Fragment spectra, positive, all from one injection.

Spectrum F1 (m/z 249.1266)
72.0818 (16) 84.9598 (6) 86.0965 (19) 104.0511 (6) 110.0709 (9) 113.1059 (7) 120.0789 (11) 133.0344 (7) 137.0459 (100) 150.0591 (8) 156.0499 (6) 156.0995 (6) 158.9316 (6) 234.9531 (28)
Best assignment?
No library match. No confident formula. By mass alone: 86.0965 C5H12N+, 72.0818 C4H10N+. Retention 1.4 min.

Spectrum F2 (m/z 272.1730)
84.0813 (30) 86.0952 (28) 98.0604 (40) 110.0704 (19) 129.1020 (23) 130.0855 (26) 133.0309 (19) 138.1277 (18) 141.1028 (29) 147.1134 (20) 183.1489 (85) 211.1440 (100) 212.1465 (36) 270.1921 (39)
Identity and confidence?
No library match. No confident formula. By mass alone: 141.1028 C7H13N2O+, 138.1277 C9H16N+, 98.0604 C5H8NO+, 86.0952 C5H12N+, 84.0813 C5H10N+. Retention 2.6 min.

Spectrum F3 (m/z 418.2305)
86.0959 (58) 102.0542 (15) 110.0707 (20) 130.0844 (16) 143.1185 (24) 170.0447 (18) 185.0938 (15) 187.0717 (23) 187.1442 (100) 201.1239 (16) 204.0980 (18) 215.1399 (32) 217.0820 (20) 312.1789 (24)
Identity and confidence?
Ion C17H32N5O7+, likely [M+H]+ of C17H31N5O7; structure open. Likely class: Polypeptides. This scan alone may not settle the call. Confidence 0.90. Retention 2.6 min.

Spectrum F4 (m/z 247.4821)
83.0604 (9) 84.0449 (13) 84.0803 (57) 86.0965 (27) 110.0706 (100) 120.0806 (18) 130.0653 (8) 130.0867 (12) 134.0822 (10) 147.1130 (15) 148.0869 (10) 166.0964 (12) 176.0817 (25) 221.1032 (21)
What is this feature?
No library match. No confident formula. Retention 2.6 min.

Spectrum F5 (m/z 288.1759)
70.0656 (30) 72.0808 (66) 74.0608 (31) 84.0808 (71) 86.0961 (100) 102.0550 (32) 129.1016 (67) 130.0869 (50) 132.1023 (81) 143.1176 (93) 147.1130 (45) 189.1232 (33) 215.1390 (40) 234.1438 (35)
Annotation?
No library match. No confident formula. Precursor loses 3 H2O to 234.1438. By mass alone: 132.1023 C6H14NO2+, 130.0869 C6H12NO2+, 102.0550 C4H8NO2+, 86.0961 C5H12N+, 84.0808 C5H10N+, 74.0608 C3H8NO+, 72.0808 C4H10N+, 70.0656 C4H8N+. Retention 2.6 min.

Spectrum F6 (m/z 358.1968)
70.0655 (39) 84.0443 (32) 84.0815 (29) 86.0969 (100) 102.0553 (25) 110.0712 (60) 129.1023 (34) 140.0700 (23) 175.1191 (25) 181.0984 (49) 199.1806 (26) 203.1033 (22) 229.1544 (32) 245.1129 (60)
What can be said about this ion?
Peaks explained: 245.1129 C10H17N2O5+, 110.0712 C5H8N3+, 86.0969 C5H12N+. Ion C16H28N3O6+, likely [M+H]+ of C16H27N3O6; structure open. Confidence 0.83. Retention 2.8 min.

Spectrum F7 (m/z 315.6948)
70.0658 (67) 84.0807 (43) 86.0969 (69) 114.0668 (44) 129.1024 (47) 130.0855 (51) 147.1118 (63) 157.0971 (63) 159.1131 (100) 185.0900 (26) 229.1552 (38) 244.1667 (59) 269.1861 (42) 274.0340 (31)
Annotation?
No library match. No confident formula. By mass alone: 86.0969 C5H12N+, 84.0807 C5H10N+, 70.0658 C4H8N+. Retention 2.8 min.

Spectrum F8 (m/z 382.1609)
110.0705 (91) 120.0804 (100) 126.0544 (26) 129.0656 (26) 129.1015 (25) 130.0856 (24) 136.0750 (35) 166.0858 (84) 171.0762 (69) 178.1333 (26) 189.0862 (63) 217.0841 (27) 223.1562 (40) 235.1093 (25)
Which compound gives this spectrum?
[M+H]+ of C17H23N3O7; a weak lead is Thr-Asp-Phe, CC(O)C(N)C(=O)NC(CC(=O)O)C(=O)NC(Cc1ccccc1)C(=O)O or something close to it. Confidence 0.63. Retention 2.9 min.
Chance of each structure for C17H23N3O7 [M+H]+: Thr-Asp-Phe, CC(O)C(N)C(=O)NC(CC(=O)O)C(=O)NC(Cc1ccccc1)C(=O)O, p=63%; something else, p=37%

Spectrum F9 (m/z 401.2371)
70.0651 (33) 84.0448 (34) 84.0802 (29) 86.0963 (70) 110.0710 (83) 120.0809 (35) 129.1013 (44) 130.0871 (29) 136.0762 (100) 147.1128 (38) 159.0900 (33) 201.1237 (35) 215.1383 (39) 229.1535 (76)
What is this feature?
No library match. No confident formula. By mass alone: 136.0762 C8H10NO+, 130.0871 C6H12NO2+, 86.0963 C5H12N+, 84.0802 C5H10N+, 84.0448 C4H6NO+, 70.0651 C4H8N+. Retention 3.0 min.

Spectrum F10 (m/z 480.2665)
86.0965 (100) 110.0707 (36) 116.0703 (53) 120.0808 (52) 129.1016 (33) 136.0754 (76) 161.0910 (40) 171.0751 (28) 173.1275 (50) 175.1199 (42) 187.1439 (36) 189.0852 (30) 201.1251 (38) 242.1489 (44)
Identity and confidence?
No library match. No confident formula. By mass alone: 161.0910 C6H13N2O3+, 116.0703 C5H10NO2+, 86.0965 C5H12N+. Retention 3.1 min.

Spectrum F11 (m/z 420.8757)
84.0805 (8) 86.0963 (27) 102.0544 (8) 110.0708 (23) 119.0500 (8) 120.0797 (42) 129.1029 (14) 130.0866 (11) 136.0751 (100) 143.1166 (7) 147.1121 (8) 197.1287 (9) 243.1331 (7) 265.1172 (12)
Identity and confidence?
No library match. No confident formula. By mass alone: 147.1121 C6H15N2O2+, 130.0866 C6H12NO2+, 129.1029 C6H13N2O+, 102.0544 C4H8NO2+, 86.0963 C5H12N+, 84.0805 C5H10N+. Retention 3.3 min.

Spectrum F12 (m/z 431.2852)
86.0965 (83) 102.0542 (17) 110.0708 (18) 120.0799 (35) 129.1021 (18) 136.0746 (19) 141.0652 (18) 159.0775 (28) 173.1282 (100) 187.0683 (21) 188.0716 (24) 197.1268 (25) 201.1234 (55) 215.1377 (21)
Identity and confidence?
Ion C20H39N4O6+, likely [M+H]+ of C20H38N4O6; structure open. Confidence 0.90. Retention 3.5 min.

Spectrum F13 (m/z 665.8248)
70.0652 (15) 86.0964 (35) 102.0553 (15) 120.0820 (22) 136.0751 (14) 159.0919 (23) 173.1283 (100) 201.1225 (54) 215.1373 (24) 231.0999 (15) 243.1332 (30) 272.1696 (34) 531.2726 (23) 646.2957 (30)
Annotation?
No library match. No confident formula. By mass alone: 102.0553 C4H8NO2+, 86.0964 C5H12N+, 70.0652 C4H8N+. Retention 3.5 min.

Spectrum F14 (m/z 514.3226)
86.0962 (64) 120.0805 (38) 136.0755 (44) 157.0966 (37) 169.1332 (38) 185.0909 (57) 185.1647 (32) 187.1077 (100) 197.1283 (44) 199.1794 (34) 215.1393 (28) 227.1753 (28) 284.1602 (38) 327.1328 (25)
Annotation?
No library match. No confident formula. By mass alone: 86.0962 C5H12N+. Retention 3.6 min.

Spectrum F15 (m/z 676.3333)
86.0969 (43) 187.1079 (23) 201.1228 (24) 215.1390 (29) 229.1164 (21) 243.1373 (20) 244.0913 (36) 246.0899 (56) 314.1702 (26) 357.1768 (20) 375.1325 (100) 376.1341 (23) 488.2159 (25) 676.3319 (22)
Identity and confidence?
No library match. No confident formula. By mass alone: 86.0969 C5H12N+. Retention 3.6 min.

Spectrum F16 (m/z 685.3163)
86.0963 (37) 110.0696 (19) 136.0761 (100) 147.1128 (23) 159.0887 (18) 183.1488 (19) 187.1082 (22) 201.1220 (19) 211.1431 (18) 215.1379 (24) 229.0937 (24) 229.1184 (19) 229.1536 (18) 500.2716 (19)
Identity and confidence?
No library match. No confident formula. By mass alone: 136.0761 C8H10NO+, 86.0963 C5H12N+. Retention 3.7 min.

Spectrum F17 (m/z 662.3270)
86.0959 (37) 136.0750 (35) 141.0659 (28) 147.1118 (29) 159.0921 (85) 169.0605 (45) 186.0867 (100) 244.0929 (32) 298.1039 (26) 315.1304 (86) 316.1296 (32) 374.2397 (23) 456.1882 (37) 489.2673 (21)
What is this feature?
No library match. No confident formula. By mass alone: 147.1118 C6H15N2O2+, 86.0959 C5H12N+. Retention 3.7 min.

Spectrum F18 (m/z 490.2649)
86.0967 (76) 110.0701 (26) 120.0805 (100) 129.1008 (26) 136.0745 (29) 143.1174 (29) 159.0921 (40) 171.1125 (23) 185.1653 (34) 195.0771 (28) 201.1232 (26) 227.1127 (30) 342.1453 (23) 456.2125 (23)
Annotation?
Ion C24H36N5O6+, likely [M+H]+ of C24H35N5O6; structure open. This scan alone may not settle the call. Confidence 0.76. Retention 3.8 min.

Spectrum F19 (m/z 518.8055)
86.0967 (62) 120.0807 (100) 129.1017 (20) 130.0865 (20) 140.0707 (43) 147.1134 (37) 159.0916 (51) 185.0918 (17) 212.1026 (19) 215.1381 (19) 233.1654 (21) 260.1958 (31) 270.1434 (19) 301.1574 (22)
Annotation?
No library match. No confident formula. By mass alone: 130.0865 C6H12NO2+, 86.0967 C5H12N+. Retention 3.8 min.

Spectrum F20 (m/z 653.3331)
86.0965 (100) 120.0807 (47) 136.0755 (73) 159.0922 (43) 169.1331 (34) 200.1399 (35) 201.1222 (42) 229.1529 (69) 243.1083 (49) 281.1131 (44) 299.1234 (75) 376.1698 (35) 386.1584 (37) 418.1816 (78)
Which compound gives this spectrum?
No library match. No confident formula. By mass alone: 86.0965 C5H12N+. Retention 3.9 min.

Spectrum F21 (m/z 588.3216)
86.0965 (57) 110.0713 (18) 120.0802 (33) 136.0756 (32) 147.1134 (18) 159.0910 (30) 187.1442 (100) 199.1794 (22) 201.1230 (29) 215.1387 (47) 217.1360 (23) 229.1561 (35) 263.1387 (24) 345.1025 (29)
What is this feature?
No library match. No confident formula. By mass alone: 159.0910 C10H11N2+, 86.0965 C5H12N+. Retention 3.9 min.

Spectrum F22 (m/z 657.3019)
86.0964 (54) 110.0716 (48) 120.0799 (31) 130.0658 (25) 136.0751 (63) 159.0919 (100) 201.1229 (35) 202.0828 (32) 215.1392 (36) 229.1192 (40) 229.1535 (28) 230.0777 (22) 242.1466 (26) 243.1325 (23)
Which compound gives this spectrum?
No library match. No confident formula. By mass alone: 130.0658 C9H8N+, 86.0964 C5H12N+. Retention 3.9 min.

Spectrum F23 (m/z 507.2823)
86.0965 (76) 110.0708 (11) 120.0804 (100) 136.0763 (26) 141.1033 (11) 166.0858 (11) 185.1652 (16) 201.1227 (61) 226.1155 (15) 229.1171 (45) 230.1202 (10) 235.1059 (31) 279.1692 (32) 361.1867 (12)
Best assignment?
Ion C25H39N4O7+, likely [M+H]+ of C25H38N4O7; structure open. This scan alone may not settle the call. Confidence 0.91. Retention 4.1 min.

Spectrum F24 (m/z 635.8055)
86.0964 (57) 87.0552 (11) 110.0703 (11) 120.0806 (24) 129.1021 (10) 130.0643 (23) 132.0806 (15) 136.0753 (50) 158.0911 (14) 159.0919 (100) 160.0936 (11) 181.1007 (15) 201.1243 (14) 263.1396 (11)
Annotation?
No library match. No confident formula. By mass alone: 132.0806 C9H10N+, 130.0643 C9H8N+, 87.0552 C3H7N2O+, 86.0964 C5H12N+. Retention 4.1 min.

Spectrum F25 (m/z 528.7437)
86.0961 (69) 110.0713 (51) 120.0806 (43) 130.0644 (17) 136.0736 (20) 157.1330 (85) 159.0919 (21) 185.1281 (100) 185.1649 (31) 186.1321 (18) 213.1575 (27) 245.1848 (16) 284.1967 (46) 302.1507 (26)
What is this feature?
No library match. No confident formula. By mass alone: 130.0644 C9H8N+, 86.0961 C5H12N+. Retention 4.2 min.

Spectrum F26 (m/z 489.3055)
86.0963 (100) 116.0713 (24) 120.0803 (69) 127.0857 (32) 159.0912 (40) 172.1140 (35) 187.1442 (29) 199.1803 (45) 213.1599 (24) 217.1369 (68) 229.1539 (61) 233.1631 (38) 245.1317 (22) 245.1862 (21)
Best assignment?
Fragment formulas: 229.1539 C11H21N2O3+, 199.1803 C11H23N2O+, 159.0912 C10H11N2+, 86.0963 C5H12N+. Ion C26H41N4O5+, likely [M+H]+ of C26H40N4O5; structure open. Confidence 0.83. Retention 4.2 min.

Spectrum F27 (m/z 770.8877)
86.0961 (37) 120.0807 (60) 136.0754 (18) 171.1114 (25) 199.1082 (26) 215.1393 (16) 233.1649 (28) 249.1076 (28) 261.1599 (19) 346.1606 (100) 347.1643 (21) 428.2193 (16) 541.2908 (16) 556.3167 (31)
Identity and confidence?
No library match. No confident formula. By mass alone: 86.0961 C5H12N+. Retention 4.2 min.

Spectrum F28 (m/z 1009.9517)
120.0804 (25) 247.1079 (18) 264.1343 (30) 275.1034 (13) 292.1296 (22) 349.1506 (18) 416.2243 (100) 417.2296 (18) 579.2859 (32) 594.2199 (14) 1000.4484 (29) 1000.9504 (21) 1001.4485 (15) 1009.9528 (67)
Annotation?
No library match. No confident formula. Retention 4.3 min.

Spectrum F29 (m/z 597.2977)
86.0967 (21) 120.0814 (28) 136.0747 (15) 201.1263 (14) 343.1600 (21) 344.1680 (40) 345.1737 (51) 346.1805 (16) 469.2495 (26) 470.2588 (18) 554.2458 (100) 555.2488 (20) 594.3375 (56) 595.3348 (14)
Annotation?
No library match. No confident formula. By mass alone: 86.0967 C5H12N+. Retention 4.4 min.

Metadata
Sample origin: Mus musculus
Instrument: maXis
Preparation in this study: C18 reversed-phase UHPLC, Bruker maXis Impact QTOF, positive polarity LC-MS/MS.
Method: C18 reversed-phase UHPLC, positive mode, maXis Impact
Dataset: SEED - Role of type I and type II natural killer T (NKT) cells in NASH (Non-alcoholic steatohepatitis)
